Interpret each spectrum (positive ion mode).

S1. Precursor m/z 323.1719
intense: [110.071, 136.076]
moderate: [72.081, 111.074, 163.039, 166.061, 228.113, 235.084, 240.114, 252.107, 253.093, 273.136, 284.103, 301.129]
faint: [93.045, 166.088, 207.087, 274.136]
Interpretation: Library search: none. Tentative formulas, best first: C15H23N4O4+ (62% of fragment height). By mass alone: 136.076 C8H10NO+, 110.071 C5H8N3+, 72.081 C4H10N+. Elutes at 2.2 min.

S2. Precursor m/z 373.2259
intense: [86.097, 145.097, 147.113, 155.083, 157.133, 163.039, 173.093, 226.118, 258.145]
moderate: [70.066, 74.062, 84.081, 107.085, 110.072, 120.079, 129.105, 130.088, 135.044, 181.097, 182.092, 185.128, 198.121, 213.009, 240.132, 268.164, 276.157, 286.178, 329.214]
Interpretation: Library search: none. No confident formula. By mass alone: 173.093 C7H13N2O3+, 147.113 C6H15N2O2+, 145.097 C6H13N2O2+, 107.085 C8H11+, 84.081 C5H10N+, 70.066 C4H8N+. Elutes at 2.3 min.

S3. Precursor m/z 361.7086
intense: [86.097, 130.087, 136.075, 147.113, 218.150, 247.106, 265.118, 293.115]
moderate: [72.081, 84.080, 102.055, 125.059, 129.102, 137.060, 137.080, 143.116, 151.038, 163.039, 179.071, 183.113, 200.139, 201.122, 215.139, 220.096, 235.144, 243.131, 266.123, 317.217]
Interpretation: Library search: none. No confident formula. By mass alone: 147.113 C6H15N2O2+, 137.060 C8H9O2+, 130.087 C6H12NO2+, 129.102 C6H13N2O+, 102.055 C4H8NO2+, 86.097 C5H12N+, 84.080 C5H10N+, 72.081 C4H10N+. Elutes at 2.3 min.

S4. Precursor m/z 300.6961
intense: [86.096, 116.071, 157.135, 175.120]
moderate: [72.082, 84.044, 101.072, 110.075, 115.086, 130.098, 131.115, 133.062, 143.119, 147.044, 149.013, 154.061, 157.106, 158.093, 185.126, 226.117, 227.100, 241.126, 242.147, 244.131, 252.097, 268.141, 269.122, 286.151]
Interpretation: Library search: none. No confident formula. By mass alone: 86.096 C5H12N+, 84.044 C4H6NO+. Elutes at 2.3 min.

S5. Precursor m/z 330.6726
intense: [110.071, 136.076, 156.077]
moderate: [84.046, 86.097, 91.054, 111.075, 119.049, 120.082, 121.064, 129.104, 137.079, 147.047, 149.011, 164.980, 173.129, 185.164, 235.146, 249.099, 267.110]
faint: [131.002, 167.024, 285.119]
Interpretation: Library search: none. No confident formula. By mass alone: 91.054 C7H7+, 86.097 C5H12N+. Elutes at 2.4 min.

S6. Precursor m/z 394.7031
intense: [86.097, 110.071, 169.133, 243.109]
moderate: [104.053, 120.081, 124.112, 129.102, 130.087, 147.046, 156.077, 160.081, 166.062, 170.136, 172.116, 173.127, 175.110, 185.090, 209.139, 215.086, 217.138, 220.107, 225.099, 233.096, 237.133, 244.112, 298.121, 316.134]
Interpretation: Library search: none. No confident formula. By mass alone: 156.077 C6H10N3O2+, 129.102 C6H13N2O+, 124.112 C8H14N+, 120.081 C8H10N+, 110.071 C5H8N3+, 86.097 C5H12N+. Elutes at 2.5 min.

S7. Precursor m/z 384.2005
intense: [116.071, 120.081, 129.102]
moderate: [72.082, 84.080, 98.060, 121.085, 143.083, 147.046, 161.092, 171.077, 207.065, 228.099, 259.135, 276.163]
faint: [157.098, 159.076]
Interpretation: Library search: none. No confident formula. By mass alone: 161.092 C6H13N2O3+, 120.081 C8H10N+, 116.071 C5H10NO2+, 98.060 C5H8NO+, 84.080 C5H10N+. Elutes at 2.5 min.

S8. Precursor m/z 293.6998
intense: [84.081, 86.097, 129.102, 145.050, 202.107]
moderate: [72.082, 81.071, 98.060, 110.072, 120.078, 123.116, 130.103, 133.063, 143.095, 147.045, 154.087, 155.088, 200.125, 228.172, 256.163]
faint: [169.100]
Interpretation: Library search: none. No confident formula. By mass alone: 86.097 C5H12N+, 84.081 C5H10N+. Elutes at 2.5 min.

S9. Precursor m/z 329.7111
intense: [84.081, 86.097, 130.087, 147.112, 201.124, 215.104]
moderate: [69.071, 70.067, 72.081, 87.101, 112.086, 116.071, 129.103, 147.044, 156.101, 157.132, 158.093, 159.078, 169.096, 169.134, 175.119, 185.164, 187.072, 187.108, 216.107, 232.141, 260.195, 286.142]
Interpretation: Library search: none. No confident formula. By mass alone: 129.103 C6H13N2O+, 116.071 C5H10NO2+, 86.097 C5H12N+, 84.081 C5H10N+, 72.081 C4H10N+. Elutes at 2.5 min.

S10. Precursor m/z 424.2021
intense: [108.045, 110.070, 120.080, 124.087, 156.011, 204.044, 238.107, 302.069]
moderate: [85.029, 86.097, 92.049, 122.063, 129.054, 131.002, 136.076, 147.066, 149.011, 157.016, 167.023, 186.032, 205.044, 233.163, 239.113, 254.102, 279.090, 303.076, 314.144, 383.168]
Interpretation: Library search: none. No confident formula. By mass alone: 136.076 C8H10NO+, 124.087 C6H10N3+, 120.080 C8H10N+, 108.045 C6H6NO+, 92.049 C6H6N+, 86.097 C5H12N+. Elutes at 2.5 min.

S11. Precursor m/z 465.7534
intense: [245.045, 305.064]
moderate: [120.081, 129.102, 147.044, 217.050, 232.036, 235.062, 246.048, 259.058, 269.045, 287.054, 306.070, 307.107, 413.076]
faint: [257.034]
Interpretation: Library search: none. No confident formula. By mass alone: 129.102 C6H13N2O+, 120.081 C8H10N+. Elutes at 2.7 min.

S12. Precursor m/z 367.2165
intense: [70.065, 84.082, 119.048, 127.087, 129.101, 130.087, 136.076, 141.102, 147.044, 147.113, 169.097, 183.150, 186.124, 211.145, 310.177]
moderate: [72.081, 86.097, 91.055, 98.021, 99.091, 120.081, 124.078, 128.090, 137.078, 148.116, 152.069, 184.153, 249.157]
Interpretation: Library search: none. No confident formula. By mass alone: 147.113 C6H15N2O2+, 141.102 C7H13N2O+, 136.076 C8H10NO+, 127.087 C6H11N2O+, 120.081 C8H10N+, 86.097 C5H12N+, 84.082 C5H10N+, 72.081 C4H10N+, 70.065 C4H8N+. Elutes at 2.7 min.

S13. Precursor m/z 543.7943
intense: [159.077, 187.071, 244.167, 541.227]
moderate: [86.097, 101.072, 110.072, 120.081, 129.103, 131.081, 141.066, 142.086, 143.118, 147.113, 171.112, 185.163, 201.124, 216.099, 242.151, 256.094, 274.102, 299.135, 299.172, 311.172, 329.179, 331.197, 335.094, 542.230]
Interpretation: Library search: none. No confident formula. By mass alone: 147.113 C6H15N2O2+, 143.118 C7H15N2O+, 141.066 C6H9N2O2+, 129.103 C6H13N2O+, 120.081 C8H10N+, 101.072 C4H9N2O+, 86.097 C5H12N+. Elutes at 2.9 min.

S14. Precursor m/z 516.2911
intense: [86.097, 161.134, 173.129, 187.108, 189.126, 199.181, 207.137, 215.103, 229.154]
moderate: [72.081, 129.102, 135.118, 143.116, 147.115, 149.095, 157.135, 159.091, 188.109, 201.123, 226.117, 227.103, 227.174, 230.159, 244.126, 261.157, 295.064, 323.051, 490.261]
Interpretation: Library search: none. No confident formula. By mass alone: 159.091 C10H11N2+, 135.118 C10H15+, 86.097 C5H12N+, 72.081 C4H10N+. Elutes at 3.0 min.

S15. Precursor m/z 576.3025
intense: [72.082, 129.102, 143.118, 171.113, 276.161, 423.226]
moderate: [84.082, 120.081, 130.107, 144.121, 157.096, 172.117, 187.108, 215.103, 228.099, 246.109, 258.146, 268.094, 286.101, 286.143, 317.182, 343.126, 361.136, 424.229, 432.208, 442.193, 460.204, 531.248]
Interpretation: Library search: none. No confident formula. By mass alone: 171.113 C8H15N2O2+, 143.118 C7H15N2O+, 129.102 C6H13N2O+, 120.081 C8H10N+. Elutes at 3.1 min.

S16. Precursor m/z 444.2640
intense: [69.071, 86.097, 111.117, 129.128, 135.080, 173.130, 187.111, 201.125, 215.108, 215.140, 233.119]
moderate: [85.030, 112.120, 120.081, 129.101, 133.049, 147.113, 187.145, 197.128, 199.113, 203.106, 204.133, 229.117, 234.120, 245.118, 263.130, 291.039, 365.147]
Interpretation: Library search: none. No confident formula. By mass alone: 147.113 C6H15N2O2+, 129.128 C8H17O+, 120.081 C8H10N+, 111.117 C8H15+, 86.097 C5H12N+. Elutes at 3.2 min.

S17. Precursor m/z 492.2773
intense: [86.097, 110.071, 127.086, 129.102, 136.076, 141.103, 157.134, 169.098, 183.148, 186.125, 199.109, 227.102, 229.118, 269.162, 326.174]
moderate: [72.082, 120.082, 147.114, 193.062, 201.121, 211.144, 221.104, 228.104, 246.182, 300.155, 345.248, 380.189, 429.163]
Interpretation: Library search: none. No confident formula. By mass alone: 157.134 C8H17N2O+, 136.076 C8H10NO+, 110.071 C5H8N3+, 86.097 C5H12N+. Elutes at 3.3 min.

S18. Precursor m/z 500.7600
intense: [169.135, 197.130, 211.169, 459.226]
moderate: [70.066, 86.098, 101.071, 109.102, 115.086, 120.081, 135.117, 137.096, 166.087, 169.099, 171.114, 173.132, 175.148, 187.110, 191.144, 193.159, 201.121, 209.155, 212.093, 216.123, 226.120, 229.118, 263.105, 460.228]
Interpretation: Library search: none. No confident formula. By mass alone: 173.132 C13H17+, 137.096 C9H13O+, 135.117 C10H15+, 120.081 C8H10N+, 115.086 C5H11N2O+, 101.071 C4H9N2O+, 70.066 C4H8N+. Elutes at 3.5 min.

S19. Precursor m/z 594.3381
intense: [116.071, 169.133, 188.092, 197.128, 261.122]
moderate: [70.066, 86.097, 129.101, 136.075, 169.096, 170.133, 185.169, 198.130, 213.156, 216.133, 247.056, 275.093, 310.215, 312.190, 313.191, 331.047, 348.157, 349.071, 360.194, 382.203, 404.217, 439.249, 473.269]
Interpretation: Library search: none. No confident formula. By mass alone: 116.071 C5H10NO2+, 86.097 C5H12N+, 70.066 C4H8N+. Elutes at 3.6 min.

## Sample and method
Species: Malus domestica
Instrument: maXis
Study design: Metabolic profiling of apple cider and apple skin from four apple varieties (Fuji, Ribston Pippin, Newtown Pippin, Granny ). Samples were extracted with alcohol-water mixtures and analysed by LC-MS/MS. Solvent blanks and standard mixes serve as controls.
This injection: material: apple cider; strain: Ribston Pippin
